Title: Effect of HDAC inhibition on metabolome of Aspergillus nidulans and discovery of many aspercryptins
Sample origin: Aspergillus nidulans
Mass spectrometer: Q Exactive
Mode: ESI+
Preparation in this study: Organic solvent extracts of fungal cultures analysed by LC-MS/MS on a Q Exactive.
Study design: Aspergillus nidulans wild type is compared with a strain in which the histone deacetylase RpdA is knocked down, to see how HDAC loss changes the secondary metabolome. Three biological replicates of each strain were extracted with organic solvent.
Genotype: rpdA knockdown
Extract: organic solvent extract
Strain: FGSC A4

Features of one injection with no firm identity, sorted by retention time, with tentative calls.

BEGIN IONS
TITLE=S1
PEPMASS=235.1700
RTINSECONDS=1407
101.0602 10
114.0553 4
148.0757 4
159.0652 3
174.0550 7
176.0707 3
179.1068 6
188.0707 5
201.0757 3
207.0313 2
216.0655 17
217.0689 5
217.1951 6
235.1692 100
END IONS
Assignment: Best ion formula, uncertain: C15H23O2+. A better scan would help confirm this.

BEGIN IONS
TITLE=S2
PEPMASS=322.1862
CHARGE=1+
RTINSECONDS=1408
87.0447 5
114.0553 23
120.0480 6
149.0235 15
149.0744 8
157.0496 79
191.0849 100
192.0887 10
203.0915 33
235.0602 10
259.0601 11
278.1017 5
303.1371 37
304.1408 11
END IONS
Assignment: The ion is C14H28NO7+. Some main peaks are unassigned, so the spectrum may be mixed.

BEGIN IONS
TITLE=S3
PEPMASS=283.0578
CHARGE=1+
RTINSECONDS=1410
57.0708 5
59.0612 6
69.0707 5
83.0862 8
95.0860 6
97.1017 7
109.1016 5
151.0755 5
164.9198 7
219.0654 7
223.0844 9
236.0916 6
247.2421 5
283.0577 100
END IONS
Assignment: By mass alone: 97.1017 C7H13+, 95.0860 C7H11+, 83.0862 C6H11+, 69.0707 C5H9+.

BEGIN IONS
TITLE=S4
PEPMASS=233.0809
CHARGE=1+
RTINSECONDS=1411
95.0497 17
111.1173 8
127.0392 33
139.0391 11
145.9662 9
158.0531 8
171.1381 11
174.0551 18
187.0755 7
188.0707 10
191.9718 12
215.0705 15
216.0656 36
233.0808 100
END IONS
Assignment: The ion is C13H13O4+.

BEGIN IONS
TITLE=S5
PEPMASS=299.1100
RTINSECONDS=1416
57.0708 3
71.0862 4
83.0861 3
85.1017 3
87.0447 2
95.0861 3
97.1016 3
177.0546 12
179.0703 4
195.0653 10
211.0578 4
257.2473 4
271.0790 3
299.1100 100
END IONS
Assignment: Tentatively Triethyl citrate, CCOC(=O)CC(O)(CC(=O)OCC)C(=O)OCC or a related isomer (C12H20O7, [M+Na]+). Confidence 0.68.
Possible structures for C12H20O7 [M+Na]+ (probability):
Triethyl citrate, CCOC(=O)CC(O)(CC(=O)OCC)C(=O)OCC 0.17
none of these 0.83
Peak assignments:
m/z 57.0708 C4H9+
m/z 71.0862 C5H11+
m/z 83.0861 C6H11+
m/z 85.1017 C6H13+
m/z 87.0447 C4H7O2+
m/z 95.0861 C7H11+
m/z 97.1016 C7H13+
m/z 177.0546 C10H9O3+
m/z 179.0703 C10H11O3+
m/z 195.0653 C10H11O4+
m/z 211.0578 C8H12NaO5+ loss of C4H8O2
m/z 271.0790 C10H16NaO7+ loss of C2H4
m/z 299.1100 C12H20NaO7+ precursor

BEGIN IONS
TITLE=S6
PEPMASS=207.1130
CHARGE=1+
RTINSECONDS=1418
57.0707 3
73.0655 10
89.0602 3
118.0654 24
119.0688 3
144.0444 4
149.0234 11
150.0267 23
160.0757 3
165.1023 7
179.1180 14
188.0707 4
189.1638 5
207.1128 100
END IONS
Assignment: Best ion formula, uncertain: C11H15N2O2+. Confidence 0.82.
Peak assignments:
m/z 57.0707 C4H9+
m/z 73.0655 C4H9O+
m/z 118.0654 C8H8N+ loss of C3H7NO2
m/z 144.0444 C9H6NO+ loss of C2H9NO
m/z 160.0757 C10H10NO+ loss of CH5NO
m/z 165.1023 C9H13N2O+ loss of C2H2O
m/z 179.1180 C10H15N2O+ loss of CO
m/z 207.1128 C11H15N2O2+ precursor

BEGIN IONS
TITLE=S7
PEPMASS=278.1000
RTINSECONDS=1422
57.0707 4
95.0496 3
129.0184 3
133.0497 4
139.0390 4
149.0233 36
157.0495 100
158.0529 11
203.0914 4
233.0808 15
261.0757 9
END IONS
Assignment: Formula candidates: C12H17NNaO5+, score 0.29.

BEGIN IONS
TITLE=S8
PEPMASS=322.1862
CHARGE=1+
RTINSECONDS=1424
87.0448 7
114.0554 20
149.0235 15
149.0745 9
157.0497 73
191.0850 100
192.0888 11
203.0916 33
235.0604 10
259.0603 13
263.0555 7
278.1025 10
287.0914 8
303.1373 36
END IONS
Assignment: The ion is C14H28NO7+. Some main peaks are unassigned, so the spectrum may be mixed.

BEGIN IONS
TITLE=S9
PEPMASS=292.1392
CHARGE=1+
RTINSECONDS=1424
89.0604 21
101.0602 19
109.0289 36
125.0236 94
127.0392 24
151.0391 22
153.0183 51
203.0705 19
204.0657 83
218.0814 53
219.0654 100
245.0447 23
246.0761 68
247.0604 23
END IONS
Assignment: Best ion formula, uncertain: C12H22NO7+. Confidence 0.82.
Peak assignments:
m/z 89.0604 C4H9O2+
m/z 101.0602 C5H9O2+
m/z 109.0289 C6H5O2+
m/z 125.0236 C6H5O3+
m/z 127.0392 C6H7O3+
m/z 151.0391 C8H7O3+
m/z 153.0183 C7H5O4+
m/z 203.0705 C12H11O3+ loss of H11NO4
m/z 204.0657 C11H10NO3+ loss of CH12O4

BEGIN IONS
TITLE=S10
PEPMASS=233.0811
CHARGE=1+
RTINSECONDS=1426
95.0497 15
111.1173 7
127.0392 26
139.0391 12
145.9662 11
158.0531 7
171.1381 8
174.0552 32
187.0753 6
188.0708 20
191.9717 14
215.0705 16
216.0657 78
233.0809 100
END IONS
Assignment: The ion is C13H13O4+.

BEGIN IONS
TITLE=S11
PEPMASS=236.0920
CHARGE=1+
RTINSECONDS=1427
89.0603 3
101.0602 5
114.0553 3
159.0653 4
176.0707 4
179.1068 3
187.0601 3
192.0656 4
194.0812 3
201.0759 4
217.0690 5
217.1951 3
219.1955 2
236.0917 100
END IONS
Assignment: Losses from the precursor: C2H2O to 194.0812, C2H4O2 to 176.0707. By mass alone: 114.0553 C5H8NO2+, 101.0602 C5H9O2+, 89.0603 C4H9O2+. Possible markers: 89.0603 (polyethylene glycol unit).

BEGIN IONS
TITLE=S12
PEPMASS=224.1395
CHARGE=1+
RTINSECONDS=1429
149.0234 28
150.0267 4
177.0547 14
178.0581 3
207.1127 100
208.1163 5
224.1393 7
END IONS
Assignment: Best ion formula, uncertain: C11H18N3O2+. This spectrum alone may not be enough to confirm it. Confidence 0.81.
Peak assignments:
m/z 207.1127 C11H15N2O2+ loss of NH3
m/z 224.1393 C11H18N3O2+ precursor

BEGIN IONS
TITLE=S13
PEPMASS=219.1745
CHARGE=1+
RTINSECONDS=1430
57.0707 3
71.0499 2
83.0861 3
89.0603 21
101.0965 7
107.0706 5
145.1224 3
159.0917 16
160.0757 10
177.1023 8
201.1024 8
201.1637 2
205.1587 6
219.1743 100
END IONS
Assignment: Best ion formula, uncertain: C15H23O+.

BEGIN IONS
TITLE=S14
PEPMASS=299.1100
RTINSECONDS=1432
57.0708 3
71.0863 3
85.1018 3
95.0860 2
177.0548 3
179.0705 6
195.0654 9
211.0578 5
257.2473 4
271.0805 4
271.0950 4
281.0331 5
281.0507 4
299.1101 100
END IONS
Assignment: [M+Na]+ of C12H20O7; probably Triethyl citrate, CCOC(=O)CC(O)(CC(=O)OCC)C(=O)OCC or a near isomer. Confidence 0.70.
Possible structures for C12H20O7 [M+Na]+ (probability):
Triethyl citrate, CCOC(=O)CC(O)(CC(=O)OCC)C(=O)OCC 0.35
none of these 0.65
Peak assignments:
m/z 57.0708 C4H9+
m/z 71.0863 C5H11+
m/z 85.1018 C6H13+
m/z 95.0860 C7H11+
m/z 177.0548 C10H9O3+
m/z 179.0705 C10H11O3+
m/z 195.0654 C10H11O4+
m/z 211.0578 C8H12NaO5+ loss of C4H8O2
m/z 271.0805 C10H16NaO7+ loss of C2H4
m/z 299.1101 C12H20NaO7+ precursor

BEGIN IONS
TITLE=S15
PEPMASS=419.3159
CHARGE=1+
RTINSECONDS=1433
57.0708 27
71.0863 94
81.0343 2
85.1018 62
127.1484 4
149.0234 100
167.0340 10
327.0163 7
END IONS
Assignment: Likely formula C26H42O4 ([M+H]+, ion C26H43O4+). Class: Benzene and substituted derivatives. Confidence 0.98.
Possible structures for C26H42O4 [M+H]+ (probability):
Diisononyl phthalate, CC(C)CCCCCCOC(=O)c1ccccc1C(=O)OCCCCCCC(C)C 0.30
Bis(3,5,5-trimethylhexyl) phthalate, CC(CCOC(=O)c1ccccc1C(=O)OCCC(C)CC(C)(C)C)CC(C)(C)C 0.05
bis(2,4-dimethylheptyl) benzene-1,2-dicarboxylate, CCCC(C)CC(C)COC(=O)c1ccccc1C(=O)OCC(C)CC(C)CCC 0.03
none of these 0.62
Peak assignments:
m/z 57.0708 C4H9+
m/z 71.0863 C5H11+
m/z 85.1018 C6H13+
m/z 149.0234 C8H5O3+
m/z 167.0340 C8H7O4+

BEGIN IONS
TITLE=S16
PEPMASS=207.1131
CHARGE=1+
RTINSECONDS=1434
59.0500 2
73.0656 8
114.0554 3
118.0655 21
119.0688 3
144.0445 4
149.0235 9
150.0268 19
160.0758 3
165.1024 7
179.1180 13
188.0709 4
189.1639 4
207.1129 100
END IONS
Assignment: Best ion formula, uncertain: C11H15N2O2+. Confidence 0.82.
Peak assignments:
m/z 59.0500 C3H7O+
m/z 73.0656 C4H9O+
m/z 114.0554 C5H8NO2+ loss of C6H7N
m/z 118.0655 C8H8N+ loss of C3H7NO2
m/z 144.0445 C9H6NO+ loss of C2H9NO
m/z 160.0758 C10H10NO+ loss of CH5NO
m/z 165.1024 C9H13N2O+ loss of C2H2O
m/z 179.1180 C10H15N2O+ loss of CO
m/z 207.1129 C11H15N2O2+ precursor

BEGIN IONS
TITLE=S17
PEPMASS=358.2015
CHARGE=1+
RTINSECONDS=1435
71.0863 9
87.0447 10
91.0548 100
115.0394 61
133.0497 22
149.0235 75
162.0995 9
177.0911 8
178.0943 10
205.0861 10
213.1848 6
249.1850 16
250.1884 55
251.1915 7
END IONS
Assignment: Likely formula C21H24O4 ([M+NH4]+, ion C21H28NO4+). Confidence 0.86.
Peak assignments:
m/z 71.0863 C5H11+
m/z 87.0447 C4H7O2+
m/z 91.0548 C7H7+
m/z 115.0394 C5H7O3+
m/z 133.0497 C5H9O4+
m/z 149.0235 C8H5O3+
m/z 177.0911 C11H13O2+
m/z 205.0861 C12H13O3+
m/z 249.1850 C16H25O2+

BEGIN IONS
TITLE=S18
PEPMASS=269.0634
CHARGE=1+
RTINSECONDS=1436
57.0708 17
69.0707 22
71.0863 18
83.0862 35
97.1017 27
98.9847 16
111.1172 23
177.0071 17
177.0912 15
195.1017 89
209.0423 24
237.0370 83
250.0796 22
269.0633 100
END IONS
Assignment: Likely formula C10H14O7 ([M+Na]+, ion C10H14NaO7+). Another ion of the same compound would help confirm this. Confidence 0.88.
Peak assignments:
m/z 57.0708 C4H9+
m/z 69.0707 C5H9+
m/z 71.0863 C5H11+
m/z 83.0862 C6H11+
m/z 97.1017 C7H13+
m/z 209.0423 C8H10NaO5+ loss of C2H4O2
m/z 237.0370 C9H10NaO6+ loss of CH4O
m/z 269.0633 C10H14NaO7+ precursor

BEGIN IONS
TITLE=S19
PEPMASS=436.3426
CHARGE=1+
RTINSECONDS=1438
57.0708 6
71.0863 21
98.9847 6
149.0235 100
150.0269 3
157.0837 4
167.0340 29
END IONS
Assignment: Likely formula C26H42O4 ([M+NH4]+, ion C26H46NO4+). Class: Benzene and substituted derivatives. Confidence 0.93.
Possible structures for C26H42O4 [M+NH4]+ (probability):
Dinonyl phthalate, CCCCCCCCCOC(=O)c1ccccc1C(=O)OCCCCCCCCC 0.11
Octyl decyl phthalate, CCCCCCCCCCOC(=O)c1ccccc1C(=O)OCCCCCCCC 0.05
1-O-heptyl 2-O-undecyl benzene-1,2-dicarboxylate, CCCCCCCCCCCOC(=O)c1ccccc1C(=O)OCCCCCCC 0.04
bis(2-ethylheptyl) benzene-1,2-dicarboxylate, CCCCCC(CC)COC(=O)c1ccccc1C(=O)OCC(CC)CCCCC 0.03
none of these 0.77
Peak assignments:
m/z 57.0708 C4H9+
m/z 71.0863 C5H11+
m/z 149.0235 C8H5O3+
m/z 167.0340 C8H7O4+

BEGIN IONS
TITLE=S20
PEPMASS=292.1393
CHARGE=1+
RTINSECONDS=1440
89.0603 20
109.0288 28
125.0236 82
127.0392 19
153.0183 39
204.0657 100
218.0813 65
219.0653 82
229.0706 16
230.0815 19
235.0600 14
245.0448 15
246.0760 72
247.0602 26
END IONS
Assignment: Best ion formula, uncertain: C12H22NO7+.

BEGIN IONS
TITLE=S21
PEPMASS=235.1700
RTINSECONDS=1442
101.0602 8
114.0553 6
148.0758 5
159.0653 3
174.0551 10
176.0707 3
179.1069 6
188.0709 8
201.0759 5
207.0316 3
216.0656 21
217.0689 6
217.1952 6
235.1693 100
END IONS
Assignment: The ion is C15H23O2+. A better scan would help confirm this.

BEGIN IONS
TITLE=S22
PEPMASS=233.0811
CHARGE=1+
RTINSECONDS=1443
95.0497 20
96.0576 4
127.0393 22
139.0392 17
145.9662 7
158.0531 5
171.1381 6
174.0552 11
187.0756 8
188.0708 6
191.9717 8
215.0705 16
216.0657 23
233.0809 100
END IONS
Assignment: The ion is C13H13O4+.

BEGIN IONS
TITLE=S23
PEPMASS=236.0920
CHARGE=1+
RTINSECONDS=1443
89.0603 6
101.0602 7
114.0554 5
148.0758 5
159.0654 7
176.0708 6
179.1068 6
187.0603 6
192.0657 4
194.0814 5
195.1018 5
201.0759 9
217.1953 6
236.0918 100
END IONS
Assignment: Losses from the precursor: C2H2O to 194.0814, C2H4O2 to 176.0708. By mass alone: 114.0554 C5H8NO2+, 101.0602 C5H9O2+, 89.0603 C4H9O2+. Possible markers: 89.0603 (polyethylene glycol unit).

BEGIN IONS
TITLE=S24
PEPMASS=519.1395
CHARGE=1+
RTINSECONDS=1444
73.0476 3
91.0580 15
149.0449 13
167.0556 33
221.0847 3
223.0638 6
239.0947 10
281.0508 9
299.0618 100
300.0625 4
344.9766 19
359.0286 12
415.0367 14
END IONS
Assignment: Likely siloxane background ion. Confidence 0.95.

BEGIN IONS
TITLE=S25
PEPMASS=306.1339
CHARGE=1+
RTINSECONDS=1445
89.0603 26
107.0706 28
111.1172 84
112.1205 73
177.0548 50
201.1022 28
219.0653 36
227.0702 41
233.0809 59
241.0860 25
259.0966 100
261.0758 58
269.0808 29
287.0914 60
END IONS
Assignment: Likely formula C16H16O5 ([M+NH4]+, ion C16H20NO5+). Confidence 0.87.
Peak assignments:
m/z 89.0603 C4H9O2+
m/z 107.0706 C4H11O3+
m/z 111.1172 C8H15+
m/z 177.0548 C10H9O3+
m/z 219.0653 C12H11O4+ loss of C4H9NO
m/z 227.0702 C14H11O3+ loss of C2H9NO2
m/z 233.0809 C13H13O4+ loss of C3H7NO
m/z 241.0860 C15H13O3+ loss of CH7NO2
m/z 259.0966 C15H15O4+ loss of CH5NO
m/z 261.0758 C14H13O5+ loss of C2H7N

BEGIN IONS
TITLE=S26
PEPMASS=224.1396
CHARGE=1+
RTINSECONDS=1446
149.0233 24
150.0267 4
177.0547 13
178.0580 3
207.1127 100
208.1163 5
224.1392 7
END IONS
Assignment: Best ion formula, uncertain: C11H18N3O2+. Another ion of the same compound would help confirm this. Confidence 0.76.
Peak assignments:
m/z 207.1127 C11H15N2O2+ loss of NH3
m/z 224.1392 C11H18N3O2+ precursor

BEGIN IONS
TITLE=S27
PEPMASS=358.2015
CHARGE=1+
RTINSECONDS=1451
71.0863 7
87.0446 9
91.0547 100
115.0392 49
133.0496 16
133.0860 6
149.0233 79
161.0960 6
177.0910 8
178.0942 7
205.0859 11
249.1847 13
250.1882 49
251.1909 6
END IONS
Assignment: Likely formula C21H24O4 ([M+NH4]+, ion C21H28NO4+). Confidence 0.85.
Peak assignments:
m/z 71.0863 C5H11+
m/z 87.0446 C4H7O2+
m/z 91.0547 C7H7+
m/z 115.0392 C5H7O3+
m/z 133.0496 C5H9O4+
m/z 149.0233 C8H5O3+
m/z 161.0960 C11H13O+
m/z 177.0910 C11H13O2+
m/z 205.0859 C12H13O3+

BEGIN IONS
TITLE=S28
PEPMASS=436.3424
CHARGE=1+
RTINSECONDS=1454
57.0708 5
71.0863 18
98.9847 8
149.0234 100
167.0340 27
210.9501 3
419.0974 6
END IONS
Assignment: Likely formula C26H42O4 ([M+NH4]+, ion C26H46NO4+). Class: Benzene and substituted derivatives. Confidence 0.92.
Possible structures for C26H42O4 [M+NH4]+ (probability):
Dinonyl phthalate, CCCCCCCCCOC(=O)c1ccccc1C(=O)OCCCCCCCCC 0.11
Octyl decyl phthalate, CCCCCCCCCCOC(=O)c1ccccc1C(=O)OCCCCCCCC 0.05
1-O-heptyl 2-O-undecyl benzene-1,2-dicarboxylate, CCCCCCCCCCCOC(=O)c1ccccc1C(=O)OCCCCCCC 0.04
bis(2-ethylheptyl) benzene-1,2-dicarboxylate, CCCCCC(CC)COC(=O)c1ccccc1C(=O)OCC(CC)CCCCC 0.03
none of these 0.77
Peak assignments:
m/z 57.0708 C4H9+
m/z 71.0863 C5H11+
m/z 149.0234 C8H5O3+
m/z 167.0340 C8H7O4+

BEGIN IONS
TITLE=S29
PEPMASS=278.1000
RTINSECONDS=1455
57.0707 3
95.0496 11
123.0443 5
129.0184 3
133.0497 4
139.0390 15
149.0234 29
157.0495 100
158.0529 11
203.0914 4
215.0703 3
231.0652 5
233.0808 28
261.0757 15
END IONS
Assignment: By mass alone: 139.0390 C7H7O3+, 95.0496 C6H7O+. Formula candidates: C12H17NNaO5+, score 0.20.
